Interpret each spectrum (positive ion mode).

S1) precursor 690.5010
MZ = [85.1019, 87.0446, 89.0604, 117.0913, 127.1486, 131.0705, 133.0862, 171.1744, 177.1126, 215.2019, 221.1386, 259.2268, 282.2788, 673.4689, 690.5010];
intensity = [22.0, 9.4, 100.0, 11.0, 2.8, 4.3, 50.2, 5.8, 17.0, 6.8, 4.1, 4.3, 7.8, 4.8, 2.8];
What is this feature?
Tentatively CCCCCCCCCOCCOCCOCCOCCOCCOCCOCCOCCOCCOCCOCCOCCO (C33H68O13, [M+NH4]+). Class: Organooxygen compounds. (p = 0.51). Retention time: 9.0 min.
Chance of each structure for C33H68O13 [M+NH4]+: CCCCCCCCCOCCOCCOCCOCCOCCOCCOCCOCCOCCOCCOCCOCCO 51%; not listed 49%
Fragment ions: 85.1019 C6H13+; 87.0446 C4H7O2+; 89.0604 C4H9O2+; 117.0913 C6H13O2+; 131.0705 C6H11O3+; 133.0862 C6H13O3+; 171.1744 C11H23O+; 177.1126 C8H17O4+; 215.2019 C13H27O2+; 221.1386 C10H21O5+; 259.2268 C15H31O3+; 282.2788 C18H36NO+; 690.5010 precursor

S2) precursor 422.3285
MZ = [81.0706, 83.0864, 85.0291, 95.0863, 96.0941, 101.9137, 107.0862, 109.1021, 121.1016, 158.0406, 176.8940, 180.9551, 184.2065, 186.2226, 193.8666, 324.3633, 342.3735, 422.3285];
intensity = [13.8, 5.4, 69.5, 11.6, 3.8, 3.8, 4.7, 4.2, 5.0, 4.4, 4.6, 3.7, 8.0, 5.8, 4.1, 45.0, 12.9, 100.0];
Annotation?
Ion formula probably C25H44NO4+. Class: Fatty Acyls. (p = 0.74). Retention time: 9.3 min.
Fragment ions: 81.0706 C6H9+; 83.0864 C6H11+; 85.0291 C4H5O2+; 95.0863 C7H11+; 107.0862 C8H11+; 109.1021 C8H13+; 121.1016 C9H13+; 184.2065 C12H26N+; 186.2226 C12H28N+; 422.3285 precursor

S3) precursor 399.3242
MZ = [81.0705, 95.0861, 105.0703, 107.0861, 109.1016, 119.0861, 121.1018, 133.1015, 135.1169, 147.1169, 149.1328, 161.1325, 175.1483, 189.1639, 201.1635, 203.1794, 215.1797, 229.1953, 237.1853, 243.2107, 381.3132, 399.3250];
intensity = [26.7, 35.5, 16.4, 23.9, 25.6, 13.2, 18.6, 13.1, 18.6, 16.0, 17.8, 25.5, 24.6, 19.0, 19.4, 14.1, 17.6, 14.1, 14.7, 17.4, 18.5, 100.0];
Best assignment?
C27H43O2+; most likely C27H46O4 as [M+H-2H2O]+. No structure assigned. Class: Steroids and steroid derivatives. (p = 0.75). Retention time: 9.6 min.
Chance of each structure: 3beta,7beta-Dihydroxy-5beta-cholestan-26-oic acid, CC(CCCC(C)C1CCC2C3C(O)CC4CC(O)CCC4(C)C3CCC12C)C(=O)O as [M+H-2H2O]+ 19%; 3-hydroxy-5-cholestenoic acid, CC(CCCC(C)C1CCC2C3CC=C4CC(O)CCC4(C)C3CCC12C)C(=O)O as [M+H-H2O]+ 19%; not listed 62%
Fragment ions: 81.0705 C6H9+; 95.0861 C7H11+; 105.0703 C8H9+; 107.0861 C8H11+; 109.1016 C8H13+; 119.0861 C9H11+; 121.1018 C9H13+; 133.1015 C10H13+; 135.1169 C10H15+; 147.1169 C11H15+; 149.1328 C11H17+; 161.1325 C12H17+; 175.1483 C13H19+; 189.1639 C14H21+; 201.1635 C15H21+; 203.1794 C15H23+; 215.1797 C16H23+; 229.1953 C17H25+; 237.1853 C15H25O2+; 243.2107 C18H27+; 399.3250 precursor

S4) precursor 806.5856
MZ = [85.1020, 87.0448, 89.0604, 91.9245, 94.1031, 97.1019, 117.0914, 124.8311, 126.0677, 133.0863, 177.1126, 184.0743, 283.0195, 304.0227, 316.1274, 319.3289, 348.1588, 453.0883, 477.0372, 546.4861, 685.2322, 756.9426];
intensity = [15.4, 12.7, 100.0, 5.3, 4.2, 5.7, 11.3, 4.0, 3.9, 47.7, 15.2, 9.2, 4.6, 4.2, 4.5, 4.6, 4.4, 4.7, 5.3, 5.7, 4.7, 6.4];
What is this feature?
C39H84NO15+; most likely C39H80O15 as [M+NH4]+. No structure assigned. (p = 0.86). Retention time: 9.7 min.
Chance of each structure for C39H80O15 [M+NH4]+: CCCCCCCCCCCOCCOCCOCCOCCOCCOCCOCCOCCOCCOCCOCCOCCOCCOCCO 51%; not listed 49%
Fragment ions: 85.1020 C6H13+; 87.0448 C4H7O2+; 89.0604 C4H9O2+; 97.1019 C7H13+; 117.0914 C6H13O2+; 133.0863 C6H13O3+; 177.1126 C8H17O4+

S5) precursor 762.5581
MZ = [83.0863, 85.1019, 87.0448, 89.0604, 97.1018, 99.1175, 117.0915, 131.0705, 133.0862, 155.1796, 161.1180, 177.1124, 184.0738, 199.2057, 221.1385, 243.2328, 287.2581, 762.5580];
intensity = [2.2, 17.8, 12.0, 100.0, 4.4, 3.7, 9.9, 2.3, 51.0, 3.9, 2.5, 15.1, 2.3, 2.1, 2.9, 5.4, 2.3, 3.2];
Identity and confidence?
Ion formula probably C37H80NO14+. Class: Organooxygen compounds. (p = 0.60). Retention time: 9.7 min.
Chance of each structure for C37H76O14 [M+NH4]+: CCCCCCCCCCOCC(C)OCCOCCOCCOCCOCCOCCOCCOCCOCCOCCOCCOCCO (in silico) 12%; CCCCCCCCCCCOCCOCCOCCOCCOCCOCCOCCOCCOCCOCCOCCOCCOCCO 3%; not listed 85%
Fragment ions: 85.1019 C6H13+; 87.0448 C4H7O2+; 89.0604 C4H9O2+; 97.1018 C7H13+; 117.0915 C6H13O2+; 133.0862 C6H13O3+; 177.1124 C8H17O4+; 243.2328 C15H31O2+; 762.5580 precursor

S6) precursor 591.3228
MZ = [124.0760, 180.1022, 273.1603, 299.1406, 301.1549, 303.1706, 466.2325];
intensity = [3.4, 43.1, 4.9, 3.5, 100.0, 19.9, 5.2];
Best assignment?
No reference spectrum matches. Ranked ion formulas (unconfirmed): C38H43N2O4+, score 0.24. Retention time: 9.9 min.

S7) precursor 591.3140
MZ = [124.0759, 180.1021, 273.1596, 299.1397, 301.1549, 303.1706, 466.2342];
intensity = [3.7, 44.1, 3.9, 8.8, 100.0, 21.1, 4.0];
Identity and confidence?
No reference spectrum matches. Formula: undetermined. Retention time: 9.9 min.

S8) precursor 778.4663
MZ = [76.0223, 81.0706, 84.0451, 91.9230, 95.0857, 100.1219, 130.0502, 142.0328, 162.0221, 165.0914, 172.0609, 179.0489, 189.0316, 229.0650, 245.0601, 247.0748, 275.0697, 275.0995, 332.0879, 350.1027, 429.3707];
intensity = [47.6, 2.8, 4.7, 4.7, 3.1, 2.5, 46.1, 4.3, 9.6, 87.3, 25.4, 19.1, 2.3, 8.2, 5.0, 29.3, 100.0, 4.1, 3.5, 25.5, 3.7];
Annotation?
Ion formula probably C41H68N3O9S+. (p = 0.59). Retention time: 10.8 min.
Fragment ions: 76.0223 C2H6NS+; 84.0451 C4H6NO+; 130.0502 C5H8NO3+; 142.0328 C6H8NOS+; 162.0221 C5H8NO3S+; 165.0914 C10H13O2+; 172.0609 C7H10NO4+; 247.0748 C9H15N2O4S+; 275.0697 C10H15N2O5S+

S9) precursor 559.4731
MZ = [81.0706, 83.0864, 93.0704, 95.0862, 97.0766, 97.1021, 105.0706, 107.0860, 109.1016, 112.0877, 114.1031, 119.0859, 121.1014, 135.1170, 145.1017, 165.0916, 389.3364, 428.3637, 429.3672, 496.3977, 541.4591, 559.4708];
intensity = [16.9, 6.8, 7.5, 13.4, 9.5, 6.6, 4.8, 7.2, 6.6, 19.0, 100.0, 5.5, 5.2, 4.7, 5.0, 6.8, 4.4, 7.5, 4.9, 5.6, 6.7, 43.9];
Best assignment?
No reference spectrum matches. Formula: undetermined. Fragments with one fitting formula: 121.1014 C9H13+, 119.0859 C9H11+, 114.1031 C5H12N3+, 109.1016 C8H13+, 107.0860 C8H11+, 97.1021 C7H13+, 97.0766 C5H9N2+, 95.0862 C7H11+, 93.0704 C7H9+, 83.0864 C6H11+, 81.0706 C6H9+. Retention time: 10.9 min.

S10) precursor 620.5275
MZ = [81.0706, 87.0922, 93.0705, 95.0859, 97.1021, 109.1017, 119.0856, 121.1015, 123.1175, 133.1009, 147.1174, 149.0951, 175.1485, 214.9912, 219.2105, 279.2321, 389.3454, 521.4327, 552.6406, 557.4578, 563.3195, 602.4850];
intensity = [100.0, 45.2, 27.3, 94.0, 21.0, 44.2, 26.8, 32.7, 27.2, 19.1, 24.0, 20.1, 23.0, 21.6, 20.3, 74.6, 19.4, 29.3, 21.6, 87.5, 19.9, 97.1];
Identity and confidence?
Ion formula probably C38H70NO5+. Retention time: 10.9 min.
Fragment ions: 81.0706 C6H9+; 93.0705 C7H9+; 95.0859 C7H11+; 97.1021 C7H13+; 109.1017 C8H13+; 119.0856 C9H11+; 121.1015 C9H13+; 123.1175 C9H15+; 133.1009 C10H13+; 147.1174 C11H15+; 175.1485 C13H19+; 219.2105 C16H27+; 279.2321 C18H31O2+; 557.4578 C36H61O4+

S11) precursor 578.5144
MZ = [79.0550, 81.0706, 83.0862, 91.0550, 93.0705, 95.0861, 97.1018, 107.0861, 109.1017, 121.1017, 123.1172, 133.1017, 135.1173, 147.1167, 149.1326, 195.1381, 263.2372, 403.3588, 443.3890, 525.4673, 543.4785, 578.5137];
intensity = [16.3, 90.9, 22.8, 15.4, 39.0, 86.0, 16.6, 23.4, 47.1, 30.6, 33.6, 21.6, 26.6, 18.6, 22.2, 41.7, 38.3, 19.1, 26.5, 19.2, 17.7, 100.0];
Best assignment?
Ion formula probably C36H68NO4+. (p = 0.59). Retention time: 11.3 min.
Chance of each structure for C36H64O4 [M+NH4]+: 12-[(9Z,12Z)-octadeca-9,12-dienoyl]oxyoctadec-9-enoic acid, CCCCCC=CCC=CCCCCCCCC(=O)OC(CC=CCCCCCCCC(=O)O)CCCCCC 11%; CCCCCC=CCC=CCCCCCCCC(=O)OC(=O)CCCCCCCC=CCC(O)CCCCCC 6%; FAHFA 36:3, CCCCCC=CCC=CCCCCCCCC(=O)OC(C=CCCCCCCCC)CCCCCCC(=O)O 3%; not listed 80%
Fragment ions: 79.0550 C6H7+; 81.0706 C6H9+; 83.0862 C6H11+; 91.0550 C7H7+; 93.0705 C7H9+; 95.0861 C7H11+; 97.1018 C7H13+; 107.0861 C8H11+; 109.1017 C8H13+; 121.1017 C9H13+; 123.1172 C9H15+; 133.1017 C10H13+; 135.1173 C10H15+; 147.1167 C11H15+; 149.1326 C11H17+; 195.1381 C12H19O2+; 263.2372 C18H31O+; 403.3588 C27H47O2+; 525.4673 C36H61O2+; 543.4785 C36H63O3+; 578.5137 precursor

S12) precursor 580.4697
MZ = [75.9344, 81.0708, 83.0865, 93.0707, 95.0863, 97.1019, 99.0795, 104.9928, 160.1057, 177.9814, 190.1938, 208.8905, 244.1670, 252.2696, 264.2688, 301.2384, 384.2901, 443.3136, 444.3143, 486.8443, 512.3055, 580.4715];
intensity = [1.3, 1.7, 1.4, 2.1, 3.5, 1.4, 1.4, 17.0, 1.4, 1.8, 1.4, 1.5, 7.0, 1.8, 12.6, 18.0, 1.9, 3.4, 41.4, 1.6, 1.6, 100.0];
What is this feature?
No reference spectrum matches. Formula: undetermined. Fragments with one fitting formula: 95.0863 C7H11+, 93.0707 C7H9+. Retention time: 11.5 min.

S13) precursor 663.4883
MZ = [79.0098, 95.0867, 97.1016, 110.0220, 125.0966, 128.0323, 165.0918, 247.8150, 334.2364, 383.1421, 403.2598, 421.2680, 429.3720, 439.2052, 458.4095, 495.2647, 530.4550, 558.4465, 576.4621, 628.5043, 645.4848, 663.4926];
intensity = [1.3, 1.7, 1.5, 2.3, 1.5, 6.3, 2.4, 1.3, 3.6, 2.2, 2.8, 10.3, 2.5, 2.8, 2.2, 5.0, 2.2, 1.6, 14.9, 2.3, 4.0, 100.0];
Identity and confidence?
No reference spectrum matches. Formula: undetermined. Fragments with one fitting formula: 125.0966 C8H13O+, 97.1016 C7H13+. Retention time: 11.8 min.

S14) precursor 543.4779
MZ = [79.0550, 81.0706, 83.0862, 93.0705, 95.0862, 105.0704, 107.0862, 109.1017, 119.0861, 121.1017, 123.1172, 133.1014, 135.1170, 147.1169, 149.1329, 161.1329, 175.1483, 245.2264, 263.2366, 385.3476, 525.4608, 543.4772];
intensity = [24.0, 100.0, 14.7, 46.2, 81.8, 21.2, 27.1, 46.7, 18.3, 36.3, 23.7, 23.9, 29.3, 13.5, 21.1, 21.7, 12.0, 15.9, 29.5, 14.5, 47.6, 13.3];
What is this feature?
Composition C36H63O3+; not identified further. (p = 0.97). Retention time: 11.9 min.
Chance of each structure: CCCCCC=CCC=CCCCCCCCC(=O)OC(=O)CCCCCCCC=CCC=CCCCCC as [M+H]+ 4%; CCCCCCC1C=CC(CCCCCCCC(=O)O)C(C=CCCCCCCCC(=O)O)C1CCCCCC as [M+H-H2O]+ 4%; not listed 92%
Fragment ions: 79.0550 C6H7+; 81.0706 C6H9+; 83.0862 C6H11+; 93.0705 C7H9+; 95.0862 C7H11+; 105.0704 C8H9+; 107.0862 C8H11+; 109.1017 C8H13+; 119.0861 C9H11+; 121.1017 C9H13+; 123.1172 C9H15+; 133.1014 C10H13+; 135.1170 C10H15+; 147.1169 C11H15+; 149.1329 C11H17+; 161.1329 C12H17+; 175.1483 C13H19+; 245.2264 C18H29+; 263.2366 C18H31O+; 385.3476 C27H45O+; 543.4772 precursor

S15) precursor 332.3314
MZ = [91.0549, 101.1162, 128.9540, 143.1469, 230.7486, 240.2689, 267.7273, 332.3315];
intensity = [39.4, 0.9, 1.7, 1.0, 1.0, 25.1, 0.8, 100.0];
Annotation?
Likely Benzyl-dimethyl-tetradecylammonium, CCCCCCCCCCCCCC[N+](C)(C)Cc1ccccc1 or a close isomer (C23H42N, [M]+). Class: Benzene and substituted derivatives. (p = 0.82). Retention time: 12.0 min.
Chance of each structure for C23H42N [M]+: Benzyl-dimethyl-tetradecylammonium, CCCCCCCCCCCCCC[N+](C)(C)Cc1ccccc1 45%; not listed 55%
Fragment ions: 91.0549 C7H7+; 240.2689 C16H34N+; 332.3315 precursor

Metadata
Sample origin: Mus musculus
Instrument: Q Exactive
Study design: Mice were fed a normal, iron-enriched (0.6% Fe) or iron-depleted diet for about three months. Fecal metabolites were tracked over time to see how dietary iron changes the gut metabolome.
Sample metadata: health: healthy; method: C18 reverse phase, positive ESI, Q Exactive; material: feces; extract: methanol-water (4:1)
Data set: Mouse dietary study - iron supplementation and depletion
